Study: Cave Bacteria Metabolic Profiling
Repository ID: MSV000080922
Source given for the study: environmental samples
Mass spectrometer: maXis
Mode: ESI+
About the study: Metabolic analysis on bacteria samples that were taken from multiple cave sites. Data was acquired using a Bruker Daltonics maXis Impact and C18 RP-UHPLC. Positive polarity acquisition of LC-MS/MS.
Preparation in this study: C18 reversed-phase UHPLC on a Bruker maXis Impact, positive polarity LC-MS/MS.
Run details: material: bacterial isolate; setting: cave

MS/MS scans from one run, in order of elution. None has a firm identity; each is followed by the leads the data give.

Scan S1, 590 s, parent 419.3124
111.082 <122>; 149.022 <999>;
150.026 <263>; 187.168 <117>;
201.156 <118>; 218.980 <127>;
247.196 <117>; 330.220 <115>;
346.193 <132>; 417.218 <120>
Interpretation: Tentative composition C26H43O4+. This scan alone may not settle the call.

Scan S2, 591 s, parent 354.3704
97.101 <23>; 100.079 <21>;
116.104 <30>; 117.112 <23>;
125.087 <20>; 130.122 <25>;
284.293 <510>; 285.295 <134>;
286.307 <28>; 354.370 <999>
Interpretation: [M+H]+ of C23H47NO; a weak lead is amylamine-C18:0, CCCCCCCCCCCCCCCCCC(=O)NCCCCC or something close to it. Estimated probability 0.58.
Peaks:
97.101 = C7H13+
130.122 = C7H16NO+
284.293 = C18H38NO+ (C5H10 lost)
286.307 = C18H40NO+ (C5H8 lost)
354.370 = precursor

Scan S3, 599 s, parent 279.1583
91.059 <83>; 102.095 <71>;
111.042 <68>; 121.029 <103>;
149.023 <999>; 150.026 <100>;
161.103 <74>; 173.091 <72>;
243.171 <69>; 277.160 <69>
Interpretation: C16H23O4+; most likely C16H22O4 as [M+H]+. No structure assigned. Likely class: Benzene and substituted derivatives. Estimated probability 0.79.
Peaks:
121.029 = C7H5O2+
149.023 = C8H5O3+

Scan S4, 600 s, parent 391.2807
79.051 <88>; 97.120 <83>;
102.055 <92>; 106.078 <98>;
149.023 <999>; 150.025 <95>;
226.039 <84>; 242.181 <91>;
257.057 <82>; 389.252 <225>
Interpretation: Tentative composition C24H39O4+. This scan alone may not settle the call. Estimated probability 0.81.
Peaks:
149.023 = C8H5O3+

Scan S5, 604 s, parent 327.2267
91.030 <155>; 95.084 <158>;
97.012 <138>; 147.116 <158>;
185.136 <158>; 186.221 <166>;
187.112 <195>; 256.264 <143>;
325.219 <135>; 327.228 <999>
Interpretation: Tentative composition C20H32NaO2+. This ion alone may not settle the call.

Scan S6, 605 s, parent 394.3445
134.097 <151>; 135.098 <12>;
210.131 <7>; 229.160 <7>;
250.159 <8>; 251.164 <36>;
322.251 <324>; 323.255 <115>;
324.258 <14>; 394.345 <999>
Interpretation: [M+H]+ of C28H43N; best candidate, uncertain: DODPA, CC(C)(C)CC(C)(C)c1ccc(Nc2ccc(C(C)(C)CC(C)(C)C)cc2)cc1. Likely class: Benzene and substituted derivatives. Estimated probability 0.68.
Peaks:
134.097 = C9H12N+
322.251 = C23H32N+ (C5H12 lost)
394.345 = precursor
Chance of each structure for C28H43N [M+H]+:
DODPA, CC(C)(C)CC(C)(C)c1ccc(Nc2ccc(C(C)(C)CC(C)(C)C)cc2)cc1: 0.68
CCCCCC(C)(C)c1ccc(Nc2ccc(C(C)(C)CCCCC)cc2)cc1: 0.12
CCC(C)(C)C(C)(C)c1ccc(Nc2ccc(C(C)(C)C(C)(C)CC)cc2)cc1: 0.04
other: 0.16

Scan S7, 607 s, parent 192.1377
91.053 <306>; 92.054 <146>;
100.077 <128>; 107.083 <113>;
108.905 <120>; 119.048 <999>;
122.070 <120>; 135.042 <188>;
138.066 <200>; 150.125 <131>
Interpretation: [M+H]+ of C12H17NO; best candidate, uncertain: DEET, CCN(CC)C(=O)c1cccc(C)c1. Likely class: Benzene and substituted derivatives. Estimated probability 0.56.
Peaks:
91.053 = C7H7+
100.077 = C5H10NO+ (C7H8 lost)
119.048 = C8H7O+ (C4H11N lost)
Chance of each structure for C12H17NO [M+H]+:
DEET, CCN(CC)C(=O)c1cccc(C)c1: 0.56
N,N-diethyl-4-methylbenzamide, CCN(CC)C(=O)c1ccc(C)cc1: 0.15
N,N-diethyl-2-methylbenzamide, CCN(CC)C(=O)c1ccccc1C: 0.04
other: 0.25

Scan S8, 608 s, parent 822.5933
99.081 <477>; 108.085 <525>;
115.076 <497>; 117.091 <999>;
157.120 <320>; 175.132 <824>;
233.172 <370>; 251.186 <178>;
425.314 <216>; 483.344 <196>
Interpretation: No formula scored well. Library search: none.

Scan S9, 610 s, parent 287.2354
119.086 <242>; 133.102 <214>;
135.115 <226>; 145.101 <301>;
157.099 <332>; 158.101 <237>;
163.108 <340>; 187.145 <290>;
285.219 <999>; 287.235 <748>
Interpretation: Tentative composition C20H31O+.

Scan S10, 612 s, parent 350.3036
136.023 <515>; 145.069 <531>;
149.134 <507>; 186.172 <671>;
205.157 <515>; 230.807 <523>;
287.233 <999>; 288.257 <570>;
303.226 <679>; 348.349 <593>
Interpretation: Tentative composition C22H40NO2+. This scan alone may not settle the call. Much of the strong signal is not assigned to this ion.

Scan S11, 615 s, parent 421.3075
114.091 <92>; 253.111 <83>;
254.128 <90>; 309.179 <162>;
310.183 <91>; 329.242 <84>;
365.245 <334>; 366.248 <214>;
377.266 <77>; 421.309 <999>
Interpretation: Losses from the precursor: C4H8 to 365.245. Candidate ion formulas, none certain: C24H41N2O4+ (score 0.12, explains 57%). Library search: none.

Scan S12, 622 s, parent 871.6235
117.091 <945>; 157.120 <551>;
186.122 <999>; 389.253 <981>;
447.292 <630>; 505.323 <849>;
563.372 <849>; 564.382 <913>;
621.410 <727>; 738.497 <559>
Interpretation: No formula scored well. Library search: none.

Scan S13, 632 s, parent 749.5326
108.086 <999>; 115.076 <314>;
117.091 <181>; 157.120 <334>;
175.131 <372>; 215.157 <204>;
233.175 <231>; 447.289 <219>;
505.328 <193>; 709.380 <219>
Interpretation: Tentative composition C40H78O10P+. This scan alone may not settle the call.

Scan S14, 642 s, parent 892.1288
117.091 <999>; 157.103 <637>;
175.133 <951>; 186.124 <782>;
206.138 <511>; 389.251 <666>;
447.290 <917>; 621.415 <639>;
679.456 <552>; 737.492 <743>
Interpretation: No formula scored well. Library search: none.

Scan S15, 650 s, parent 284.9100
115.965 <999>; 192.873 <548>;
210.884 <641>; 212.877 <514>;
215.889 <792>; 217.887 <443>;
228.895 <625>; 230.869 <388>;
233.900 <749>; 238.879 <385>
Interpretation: Reads as inorganic or metal-containing ion. Estimated probability 0.80.

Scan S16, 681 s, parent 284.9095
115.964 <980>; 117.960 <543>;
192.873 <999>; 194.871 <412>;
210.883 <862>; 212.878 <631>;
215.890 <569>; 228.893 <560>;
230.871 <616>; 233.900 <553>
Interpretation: Reads as inorganic or metal-containing ion. Estimated probability 0.80.

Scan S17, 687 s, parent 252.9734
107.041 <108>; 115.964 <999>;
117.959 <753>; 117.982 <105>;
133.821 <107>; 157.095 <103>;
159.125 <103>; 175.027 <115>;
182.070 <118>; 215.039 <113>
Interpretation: Candidate ion formulas, none certain: C9H5N2O3S2+ (score 0.10, explains 50%). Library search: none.

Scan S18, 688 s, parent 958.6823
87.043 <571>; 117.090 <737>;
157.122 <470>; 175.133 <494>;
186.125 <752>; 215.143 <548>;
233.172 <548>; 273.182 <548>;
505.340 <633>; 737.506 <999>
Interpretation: Low-mass fragments fit 87.043 C4H7O2+. No formula scored well. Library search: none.

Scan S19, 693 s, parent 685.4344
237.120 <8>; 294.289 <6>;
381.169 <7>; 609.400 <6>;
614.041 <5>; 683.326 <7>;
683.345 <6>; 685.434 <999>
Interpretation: Tentative composition C42H63NaO4P+. This ion alone may not settle the call.

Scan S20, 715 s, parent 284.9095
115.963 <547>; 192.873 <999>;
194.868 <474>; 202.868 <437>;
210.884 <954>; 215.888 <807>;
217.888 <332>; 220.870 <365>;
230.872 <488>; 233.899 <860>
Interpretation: Reads as inorganic or metal-containing ion. Estimated probability 0.80.

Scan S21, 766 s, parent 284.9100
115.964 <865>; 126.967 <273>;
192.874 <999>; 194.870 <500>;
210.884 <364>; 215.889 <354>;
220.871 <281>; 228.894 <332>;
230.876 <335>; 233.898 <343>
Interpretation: Reads as inorganic or metal-containing ion. This scan alone may not settle the call. Estimated probability 0.78.

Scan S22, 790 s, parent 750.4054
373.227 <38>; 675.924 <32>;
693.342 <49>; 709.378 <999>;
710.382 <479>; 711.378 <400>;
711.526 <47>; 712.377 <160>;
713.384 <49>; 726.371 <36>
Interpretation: Candidate ion formulas, none certain: C39H60NO13+ (score 0.14, explains 78%). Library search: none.

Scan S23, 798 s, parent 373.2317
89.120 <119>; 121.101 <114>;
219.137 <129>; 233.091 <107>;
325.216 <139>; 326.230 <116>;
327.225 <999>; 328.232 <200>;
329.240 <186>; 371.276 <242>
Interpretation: Losses from the precursor: CO2 to 329.240, CH2O2 to 327.225. No formula scored well. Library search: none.

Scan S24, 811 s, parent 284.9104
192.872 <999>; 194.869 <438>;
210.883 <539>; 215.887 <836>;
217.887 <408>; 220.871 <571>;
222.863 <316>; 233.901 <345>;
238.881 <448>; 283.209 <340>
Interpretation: Reads as inorganic or metal-containing ion. This scan alone may not settle the call. Estimated probability 0.67.
